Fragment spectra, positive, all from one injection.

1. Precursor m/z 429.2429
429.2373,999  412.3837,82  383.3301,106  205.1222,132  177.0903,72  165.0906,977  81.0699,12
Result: Tentative formulas, best first: C29H33O3+ 0.18. Retention time: 310 s.

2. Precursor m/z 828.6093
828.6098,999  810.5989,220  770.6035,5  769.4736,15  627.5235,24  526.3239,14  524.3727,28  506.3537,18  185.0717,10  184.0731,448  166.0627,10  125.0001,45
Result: Ion C46H87NO9P+, likely [M+H]+ of C46H86NO9P; structure open. Retention time: 417 s.
Fragment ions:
  125.0001 = C2H6O4P+
  184.0731 = C5H15NO4P+
  524.3727 = C26H55NO7P+
  810.5989 = C46H85NO8P+ (loss of H2O)
  828.6098 = precursor

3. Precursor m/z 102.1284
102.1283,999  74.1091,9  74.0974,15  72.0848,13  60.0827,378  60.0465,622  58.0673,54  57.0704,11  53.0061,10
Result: Ion formula probably C6H16N+. Retention time: 339 s.

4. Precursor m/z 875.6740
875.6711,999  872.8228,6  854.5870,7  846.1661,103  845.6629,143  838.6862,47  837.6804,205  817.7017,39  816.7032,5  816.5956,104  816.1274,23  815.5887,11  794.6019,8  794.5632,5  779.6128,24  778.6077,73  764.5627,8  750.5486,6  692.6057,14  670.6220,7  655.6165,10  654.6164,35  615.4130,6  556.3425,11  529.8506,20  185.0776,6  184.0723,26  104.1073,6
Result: Losses from the precursor: CH2O to 845.6629, C3H9N to 816.5956. Retention time: 504 s.

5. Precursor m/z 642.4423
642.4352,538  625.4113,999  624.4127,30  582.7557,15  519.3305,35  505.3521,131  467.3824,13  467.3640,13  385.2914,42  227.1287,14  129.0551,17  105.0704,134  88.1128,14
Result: Ion formula probably C38H60NO7+. Retention time: 299 s.
Fragment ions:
  105.0704 = C8H9+
  385.2914 = C22H41O5+
  505.3521 = C30H49O6+ (loss of C8H11NO)
  625.4113 = C38H57O7+ (loss of NH3)
  642.4352 = precursor
Ranked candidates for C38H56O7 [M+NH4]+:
  CCCCCCCCCCCCCCCC(=O)OCC(O)C1OC(c2ccc(C)cc2)OC2COC(c3ccc(C)cc3)OC21 (in silico): 0.10
  something else: 0.90

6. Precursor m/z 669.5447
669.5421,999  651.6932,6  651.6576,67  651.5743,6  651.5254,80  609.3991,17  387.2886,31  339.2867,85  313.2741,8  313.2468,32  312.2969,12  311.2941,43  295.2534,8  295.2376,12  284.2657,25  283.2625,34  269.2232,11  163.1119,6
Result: Ion C43H73O5+, likely [M+H]+ of C43H72O5; structure open. Retention time: 465 s.

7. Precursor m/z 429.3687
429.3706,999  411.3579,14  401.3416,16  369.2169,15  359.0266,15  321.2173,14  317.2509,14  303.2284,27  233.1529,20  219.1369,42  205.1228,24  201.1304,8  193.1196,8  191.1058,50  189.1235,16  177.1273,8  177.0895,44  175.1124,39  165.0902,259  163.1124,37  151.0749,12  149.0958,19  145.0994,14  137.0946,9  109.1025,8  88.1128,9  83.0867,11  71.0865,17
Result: Tentative formulas, best first: C24H49N2O4+ 0.74. The first would be C24H48N2O4 as [M+H]+. If C24H49N2O4+: main product ions: 411.3579 C24H47N2O3+, 303.2284 C15H31N2O4+, 233.1529 C15H21O2+, 219.1369 C14H19O2+, 205.1228 C13H17O2+, 191.1058 C12H15O2+, 189.1235 C8H17N2O3+, 177.0895 C11H13O2+, 175.1124 C12H15O+, 165.0902 C10H13O2+, 163.1124 C11H15O+, 151.0749 C9H11O2+, 149.0958 C10H13O+, 83.0867 C6H11+, 71.0865 C5H11+. Retention time: 548 s.

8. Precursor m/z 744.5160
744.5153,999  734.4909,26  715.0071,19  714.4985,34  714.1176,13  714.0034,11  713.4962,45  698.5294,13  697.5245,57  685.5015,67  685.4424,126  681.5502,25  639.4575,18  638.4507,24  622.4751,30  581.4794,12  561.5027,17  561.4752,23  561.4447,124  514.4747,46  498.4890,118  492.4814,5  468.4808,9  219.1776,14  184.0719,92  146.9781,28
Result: Tentatively the lipid PC 32:3;O (C40H74NO9P, [M+H]+). Retention time: 311 s.
Fragment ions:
  184.0719 = C5H15NO4P+
  498.4890 = C31H64NO3+
  561.4447 = C35H62O3P+ (loss of C5H13NO6)
  622.4751 = C33H69NO7P+ (loss of C7H6O2)
  685.4424 = C37H66O9P+ (loss of C3H9N)
  744.5153 = precursor

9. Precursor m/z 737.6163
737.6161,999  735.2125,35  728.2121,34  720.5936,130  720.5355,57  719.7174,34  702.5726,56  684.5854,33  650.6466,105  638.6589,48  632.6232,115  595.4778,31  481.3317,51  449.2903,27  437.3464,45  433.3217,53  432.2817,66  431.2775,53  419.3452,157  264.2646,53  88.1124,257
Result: Ion formula probably C47H81N2O4+. Another ion of the same compound would help confirm this. Retention time: 529 s.

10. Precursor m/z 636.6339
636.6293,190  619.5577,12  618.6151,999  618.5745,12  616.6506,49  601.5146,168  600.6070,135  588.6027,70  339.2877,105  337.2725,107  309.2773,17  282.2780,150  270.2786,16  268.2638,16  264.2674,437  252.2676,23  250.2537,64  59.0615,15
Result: Tentatively the lipid Cer 41:1;O2 (C41H81NO3, [M+H]+). Retention time: 490 s.
Fragment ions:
  250.2537 = C17H32N+
  264.2674 = C18H34N+
  282.2780 = C18H36NO+
  337.2725 = C21H37O3+
  339.2877 = C21H39O3+
  588.6027 = C40H78NO+ (loss of CH4O2)
  600.6070 = C41H78NO+ (loss of 2 H2O)
  618.6151 = C41H80NO2+ (loss of H2O)
  636.6293 = precursor

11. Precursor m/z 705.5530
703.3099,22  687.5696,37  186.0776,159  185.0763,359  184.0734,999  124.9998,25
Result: Ion C38H78N2O7P+, likely [M+H]+ of C38H77N2O7P; structure open. Retention time: 358 s.
Fragment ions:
  184.0734 = C5H15NO4P+

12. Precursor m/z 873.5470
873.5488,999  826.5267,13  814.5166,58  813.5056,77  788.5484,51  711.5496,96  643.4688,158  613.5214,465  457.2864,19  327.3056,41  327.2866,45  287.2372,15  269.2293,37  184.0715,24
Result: Ion C46H82O13P+, likely [M+H]+ of C46H81O13P; structure open. Retention time: 336 s.
Fragment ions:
  327.2866 = C20H39O3+
  327.3056 = C24H39+
  613.5214 = C40H69O4+
  873.5488 = precursor

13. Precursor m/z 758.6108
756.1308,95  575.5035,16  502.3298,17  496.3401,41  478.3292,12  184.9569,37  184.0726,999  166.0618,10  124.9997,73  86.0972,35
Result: Tentative formulas, best first: C43H85NO7P+ 0.19. Retention time: 391 s.

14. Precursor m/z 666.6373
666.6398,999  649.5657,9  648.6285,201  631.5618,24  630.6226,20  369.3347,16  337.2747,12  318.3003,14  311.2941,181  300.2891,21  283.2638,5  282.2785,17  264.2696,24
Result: Tentatively the lipid Cer 42:1;O3 (C42H83NO4, [M+H]+). Retention time: 492 s.
Fragment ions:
  264.2696 = C18H34N+
  282.2785 = C18H36NO+
  300.2891 = C18H38NO2+
  311.2941 = C20H39O2+
  318.3003 = C18H40NO3+
  337.2747 = C21H37O3+
  369.3347 = C23H45O3+
  630.6226 = C42H80NO2+ (loss of 2 H2O)
  648.6285 = C42H82NO3+ (loss of H2O)
  666.6398 = precursor

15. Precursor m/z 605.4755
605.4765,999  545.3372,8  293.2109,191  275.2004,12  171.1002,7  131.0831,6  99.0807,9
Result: Ion formula probably C37H65O6+. Retention time: 538 s.
Fragment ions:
  99.0807 = C6H11O+
  275.2004 = C18H27O2+
  293.2109 = C18H29O3+
  605.4765 = precursor

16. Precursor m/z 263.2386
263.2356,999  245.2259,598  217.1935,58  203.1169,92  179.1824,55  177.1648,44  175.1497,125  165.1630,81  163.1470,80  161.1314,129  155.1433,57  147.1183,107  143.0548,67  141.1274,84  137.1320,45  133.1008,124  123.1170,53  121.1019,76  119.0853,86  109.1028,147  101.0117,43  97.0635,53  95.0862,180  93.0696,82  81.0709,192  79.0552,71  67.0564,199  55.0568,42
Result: Ion formula C18H31O+; adduct and structure open. Retention time: 458 s.
Fragment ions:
  79.0552 = C6H7+ (loss of C12H24O)
  81.0709 = C6H9+ (loss of C12H22O)
  93.0696 = C7H9+ (loss of C11H22O)
  95.0862 = C7H11+ (loss of C11H20O)
  97.0635 = C6H9O+ (loss of C12H22)
  119.0853 = C9H11+ (loss of C9H20O)
  121.1019 = C9H13+ (loss of C9H18O)
  123.1170 = C9H15+ (loss of C9H16O)
  133.1008 = C10H13+ (loss of C8H18O)
  137.1320 = C10H17+ (loss of C8H14O)
  141.1274 = C9H17O+ (loss of C9H14)
  155.1433 = C10H19O+ (loss of C8H12)
  161.1314 = C12H17+ (loss of C6H14O)
  163.1470 = C12H19+ (loss of C6H12O)
  165.1630 = C12H21+ (loss of C6H10O)
  177.1648 = C13H21+ (loss of C5H10O)
  217.1935 = C16H25+ (loss of C2H6O)
  245.2259 = C18H29+ (loss of H2O)
  263.2356 = precursor

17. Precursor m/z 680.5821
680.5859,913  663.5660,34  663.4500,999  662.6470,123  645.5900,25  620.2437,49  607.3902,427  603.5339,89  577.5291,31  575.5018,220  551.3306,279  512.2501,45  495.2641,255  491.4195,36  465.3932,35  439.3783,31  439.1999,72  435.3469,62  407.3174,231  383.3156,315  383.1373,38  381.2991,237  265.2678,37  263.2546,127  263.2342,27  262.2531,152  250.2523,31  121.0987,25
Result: Ion formula C41H78NO6+; adduct and structure open. This scan alone may not settle the call. Retention time: 515 s.

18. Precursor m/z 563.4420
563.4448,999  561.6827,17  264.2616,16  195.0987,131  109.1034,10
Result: Ion formula probably C36H60NaO3+. Retention time: 479 s.
Fragment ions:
  195.0987 = C9H16NaO3+
  563.4448 = precursor
Ranked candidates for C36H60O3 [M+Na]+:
  CC(=O)CCCCCCC(=O)OC1CCC2(C)C(=CCC3C2CCC2(C)C(C(C)CCCC(C)C)CCC32)C1: 0.33
  something else: 0.67

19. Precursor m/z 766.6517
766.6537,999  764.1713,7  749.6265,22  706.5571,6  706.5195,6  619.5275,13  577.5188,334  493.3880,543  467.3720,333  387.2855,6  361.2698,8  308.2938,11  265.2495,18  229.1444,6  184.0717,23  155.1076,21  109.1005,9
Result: Ion formula probably C46H88NO7+. Retention time: 505 s.
Fragment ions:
  467.3720 = C28H51O5+
  493.3880 = C30H53O5+
  577.5188 = C37H69O4+ (loss of C9H19NO3)
  749.6265 = C46H85O7+ (loss of NH3)
  766.6537 = precursor

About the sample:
Sample origin: Homo sapiens
Preparation in this study: Serum lipid extraction.
Material: serum
Clinical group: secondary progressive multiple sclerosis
Method: LC-QTOF positive mode
Dataset: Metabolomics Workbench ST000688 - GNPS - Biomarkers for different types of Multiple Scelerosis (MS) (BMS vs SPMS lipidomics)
